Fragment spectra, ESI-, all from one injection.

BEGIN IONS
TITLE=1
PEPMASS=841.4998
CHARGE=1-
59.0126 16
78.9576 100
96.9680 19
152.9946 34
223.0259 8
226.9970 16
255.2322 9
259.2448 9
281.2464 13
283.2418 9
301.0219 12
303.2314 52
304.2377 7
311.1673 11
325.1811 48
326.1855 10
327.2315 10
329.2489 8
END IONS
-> Tentative composition C46H75NaO10P-.

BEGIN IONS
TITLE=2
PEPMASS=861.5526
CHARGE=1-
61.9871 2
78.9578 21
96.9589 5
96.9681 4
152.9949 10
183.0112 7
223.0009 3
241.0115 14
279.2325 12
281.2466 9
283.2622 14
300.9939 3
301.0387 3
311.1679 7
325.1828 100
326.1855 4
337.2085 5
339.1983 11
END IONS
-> Fragment formulas: 311.1679 C13H27O8-, 283.2622 C18H35O2-, 281.2466 C18H33O2-, 78.9578 O3P-. The ion is C45H82O13P-.

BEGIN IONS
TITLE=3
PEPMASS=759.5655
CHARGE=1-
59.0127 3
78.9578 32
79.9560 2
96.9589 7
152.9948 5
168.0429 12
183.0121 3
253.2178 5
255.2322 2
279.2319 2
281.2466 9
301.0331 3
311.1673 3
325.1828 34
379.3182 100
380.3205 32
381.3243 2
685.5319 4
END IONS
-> Probably SM 34:2;O2, C39H77N2O6P, as [M+CH3COO]-. Confidence 0.85.

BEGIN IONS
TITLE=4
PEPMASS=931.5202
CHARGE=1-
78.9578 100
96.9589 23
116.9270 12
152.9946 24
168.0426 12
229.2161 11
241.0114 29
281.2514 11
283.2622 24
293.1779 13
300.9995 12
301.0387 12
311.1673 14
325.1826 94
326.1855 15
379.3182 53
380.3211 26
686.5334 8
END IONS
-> Tentatively the lipid PI 38:5;O3 (C47H81O16P, [M-H]-). Confidence 0.56.

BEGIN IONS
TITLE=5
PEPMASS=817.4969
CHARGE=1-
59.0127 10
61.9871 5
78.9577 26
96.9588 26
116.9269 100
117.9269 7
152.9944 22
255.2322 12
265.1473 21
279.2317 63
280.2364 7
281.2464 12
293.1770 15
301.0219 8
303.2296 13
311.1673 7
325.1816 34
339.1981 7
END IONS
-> Tentative composition C46H74O10P-. A better scan would help confirm this.

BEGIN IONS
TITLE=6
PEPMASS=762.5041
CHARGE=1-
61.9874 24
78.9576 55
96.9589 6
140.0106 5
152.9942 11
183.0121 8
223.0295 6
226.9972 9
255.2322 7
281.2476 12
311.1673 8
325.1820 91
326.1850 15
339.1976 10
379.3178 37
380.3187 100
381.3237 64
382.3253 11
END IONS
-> Tentative composition C43H73NO8P-. Class: Glycerophospholipids. A better scan would help confirm this. Confidence 0.88.

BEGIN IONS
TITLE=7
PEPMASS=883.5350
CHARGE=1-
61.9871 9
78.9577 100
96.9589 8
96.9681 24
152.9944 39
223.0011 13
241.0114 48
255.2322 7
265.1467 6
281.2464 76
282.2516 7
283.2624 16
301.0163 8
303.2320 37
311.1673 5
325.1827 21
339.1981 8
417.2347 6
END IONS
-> Probably PI 36:2, C45H83O13P, as [M+Na-2H]-. This ion alone may not settle the call. Confidence 0.84.

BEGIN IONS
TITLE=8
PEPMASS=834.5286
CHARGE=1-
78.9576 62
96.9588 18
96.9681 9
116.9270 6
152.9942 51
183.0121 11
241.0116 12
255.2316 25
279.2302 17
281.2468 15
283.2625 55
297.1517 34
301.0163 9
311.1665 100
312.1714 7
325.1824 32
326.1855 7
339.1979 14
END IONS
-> Likely formula C46H78NO10P ([M-H]-, ion C46H77NO10P-). Class: Glycerophospholipids. Confidence 0.83.

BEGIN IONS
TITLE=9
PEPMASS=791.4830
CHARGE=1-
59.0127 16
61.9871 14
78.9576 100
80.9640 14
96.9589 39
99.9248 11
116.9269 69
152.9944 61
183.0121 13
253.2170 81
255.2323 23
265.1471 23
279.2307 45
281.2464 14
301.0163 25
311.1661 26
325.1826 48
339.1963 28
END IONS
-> The ion is C42H73NaO10P-. This ion alone may not settle the call.

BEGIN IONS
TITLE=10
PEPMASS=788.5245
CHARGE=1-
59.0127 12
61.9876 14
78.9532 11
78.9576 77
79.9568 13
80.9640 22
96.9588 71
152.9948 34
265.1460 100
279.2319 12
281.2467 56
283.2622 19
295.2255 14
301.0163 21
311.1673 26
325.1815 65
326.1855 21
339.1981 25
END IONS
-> Tentative composition C45H75NO8P-. Class: Glycerophospholipids. A better scan would help confirm this. Confidence 0.88.

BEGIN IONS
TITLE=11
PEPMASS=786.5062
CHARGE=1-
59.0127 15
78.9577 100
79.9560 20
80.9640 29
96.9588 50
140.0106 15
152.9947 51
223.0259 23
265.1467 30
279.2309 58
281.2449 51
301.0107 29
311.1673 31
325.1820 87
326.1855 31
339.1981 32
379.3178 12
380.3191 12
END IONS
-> Tentatively the lipid PE 40:8 (C45H74NO8P, [M-H]-). Confidence 0.68.

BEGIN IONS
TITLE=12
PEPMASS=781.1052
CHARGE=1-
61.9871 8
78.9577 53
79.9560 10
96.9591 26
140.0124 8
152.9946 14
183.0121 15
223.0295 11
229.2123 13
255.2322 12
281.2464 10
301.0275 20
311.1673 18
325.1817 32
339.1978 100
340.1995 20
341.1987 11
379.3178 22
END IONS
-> No confident formula. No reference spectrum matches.

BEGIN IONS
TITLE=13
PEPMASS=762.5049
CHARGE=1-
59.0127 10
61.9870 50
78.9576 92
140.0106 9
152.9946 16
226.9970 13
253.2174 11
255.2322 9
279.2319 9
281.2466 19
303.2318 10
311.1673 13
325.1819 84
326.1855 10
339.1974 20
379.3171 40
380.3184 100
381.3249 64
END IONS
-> Tentative composition C43H73NO8P-. Class: Glycerophospholipids. A better scan would help confirm this. Confidence 0.88.

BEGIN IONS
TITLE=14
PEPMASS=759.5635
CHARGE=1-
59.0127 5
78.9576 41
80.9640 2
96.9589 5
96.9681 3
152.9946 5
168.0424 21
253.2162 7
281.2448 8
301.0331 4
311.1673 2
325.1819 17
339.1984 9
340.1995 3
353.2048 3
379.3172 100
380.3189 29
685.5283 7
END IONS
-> Tentative composition C41H80N2O8P-.

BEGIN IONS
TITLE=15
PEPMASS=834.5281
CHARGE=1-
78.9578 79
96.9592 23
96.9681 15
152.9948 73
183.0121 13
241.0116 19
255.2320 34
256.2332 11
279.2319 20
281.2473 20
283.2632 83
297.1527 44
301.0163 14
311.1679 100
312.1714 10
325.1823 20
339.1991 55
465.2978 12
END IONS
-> Peaks explained: 283.2632 C18H35O2-, 78.9578 O3P-. Likely formula C46H78NO10P ([M-H]-, ion C46H77NO10P-). Class: Glycerophospholipids. Confidence 0.83.

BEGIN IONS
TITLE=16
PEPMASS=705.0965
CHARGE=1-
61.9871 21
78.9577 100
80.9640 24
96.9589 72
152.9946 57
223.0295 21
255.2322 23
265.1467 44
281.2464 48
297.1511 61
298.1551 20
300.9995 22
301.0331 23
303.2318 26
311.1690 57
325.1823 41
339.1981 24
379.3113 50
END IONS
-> No confident formula. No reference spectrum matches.

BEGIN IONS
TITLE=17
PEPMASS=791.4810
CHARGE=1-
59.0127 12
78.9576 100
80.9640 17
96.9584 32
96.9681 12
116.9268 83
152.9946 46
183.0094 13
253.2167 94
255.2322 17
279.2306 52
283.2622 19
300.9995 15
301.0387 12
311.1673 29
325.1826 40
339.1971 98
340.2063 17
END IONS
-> Tentative composition C42H73NaO10P-. Class: Glycerophospholipids. This ion alone may not settle the call. Confidence 0.89.

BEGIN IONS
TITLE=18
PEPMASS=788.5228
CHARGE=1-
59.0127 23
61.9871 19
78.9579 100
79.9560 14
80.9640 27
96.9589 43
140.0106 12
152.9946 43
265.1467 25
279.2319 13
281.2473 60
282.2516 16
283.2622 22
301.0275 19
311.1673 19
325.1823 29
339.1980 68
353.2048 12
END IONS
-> Tentative composition C45H75NO8P-. This ion alone may not settle the call. Confidence 0.80.

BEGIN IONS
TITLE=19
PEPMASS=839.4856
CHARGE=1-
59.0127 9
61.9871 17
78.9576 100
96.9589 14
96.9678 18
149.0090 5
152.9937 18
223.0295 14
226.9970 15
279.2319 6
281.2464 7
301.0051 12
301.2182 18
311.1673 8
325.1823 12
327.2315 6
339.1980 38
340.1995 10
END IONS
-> Tentative composition C46H73NaO10P-. Class: Glycerophospholipids. This ion alone may not settle the call. Confidence 0.90.

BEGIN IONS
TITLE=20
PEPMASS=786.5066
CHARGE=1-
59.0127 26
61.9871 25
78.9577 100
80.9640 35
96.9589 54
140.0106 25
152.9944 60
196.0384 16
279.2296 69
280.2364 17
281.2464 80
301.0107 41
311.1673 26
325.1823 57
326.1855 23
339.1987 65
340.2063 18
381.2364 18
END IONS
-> Fragments: 281.2464 C18H33O2-, 78.9577 O3P-. Tentative composition C45H73NO8P-. Class: Glycerophospholipids. Confidence 0.70.

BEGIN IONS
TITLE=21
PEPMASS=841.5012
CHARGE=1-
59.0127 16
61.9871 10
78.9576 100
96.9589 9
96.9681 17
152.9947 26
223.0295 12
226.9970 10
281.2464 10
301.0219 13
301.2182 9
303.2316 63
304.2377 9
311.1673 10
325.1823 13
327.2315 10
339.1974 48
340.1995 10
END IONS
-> Tentative composition C46H75NaO10P-.

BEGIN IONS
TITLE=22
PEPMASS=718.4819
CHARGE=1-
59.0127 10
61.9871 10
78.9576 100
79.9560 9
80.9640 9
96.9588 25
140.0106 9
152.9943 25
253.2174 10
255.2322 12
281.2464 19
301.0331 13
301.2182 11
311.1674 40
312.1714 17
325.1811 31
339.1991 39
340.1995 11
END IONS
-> Tentative composition C41H69NO7P-. This ion alone may not settle the call. Confidence 0.86.

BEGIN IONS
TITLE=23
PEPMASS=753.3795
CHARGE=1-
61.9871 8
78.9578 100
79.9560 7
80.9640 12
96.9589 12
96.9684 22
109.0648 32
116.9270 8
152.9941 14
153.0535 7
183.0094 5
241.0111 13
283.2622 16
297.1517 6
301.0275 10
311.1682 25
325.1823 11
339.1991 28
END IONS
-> Fragment formulas: 339.1991 C15H31O8-, 311.1682 C13H27O8-, 283.2622 C18H35O2-, 109.0648 C7H9O-, 96.9684 H2O4P-, 78.9578 O3P-. Likely formula C35H63O15P ([M-H]-, ion C35H62O15P-). Class: Glycerophospholipids. Confidence 0.84.

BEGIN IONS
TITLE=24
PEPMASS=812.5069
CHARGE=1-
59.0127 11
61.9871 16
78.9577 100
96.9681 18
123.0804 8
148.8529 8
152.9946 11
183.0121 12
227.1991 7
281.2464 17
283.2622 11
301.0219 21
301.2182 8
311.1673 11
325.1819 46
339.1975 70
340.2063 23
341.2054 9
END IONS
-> Tentative composition C43H75NO11P-. Confidence 0.63.

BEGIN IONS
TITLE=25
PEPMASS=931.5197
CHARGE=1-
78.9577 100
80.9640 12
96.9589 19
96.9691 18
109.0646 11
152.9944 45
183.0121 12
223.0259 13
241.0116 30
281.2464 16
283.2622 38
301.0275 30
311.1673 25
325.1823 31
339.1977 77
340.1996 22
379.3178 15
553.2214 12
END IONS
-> Tentatively the lipid PI 38:5;O3 (C47H81O16P, [M-H]-). Confidence 0.55.

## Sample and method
Study organism: Rattus norvegicus
Instrument: Thermo Q Exactive HF-X Orbitrap
Preparation in this study: Cells washed with PBS, quenched in methanol, extracted with methanol:water 4:1 by freeze-thaw, reconstituted in methanol:water 7:3. HSS T3 reversed-phase UPLC, Q Exactive HF-X, positive and negative ESI, full scan m/z 75-1000 with data-dependent MS2.
Method: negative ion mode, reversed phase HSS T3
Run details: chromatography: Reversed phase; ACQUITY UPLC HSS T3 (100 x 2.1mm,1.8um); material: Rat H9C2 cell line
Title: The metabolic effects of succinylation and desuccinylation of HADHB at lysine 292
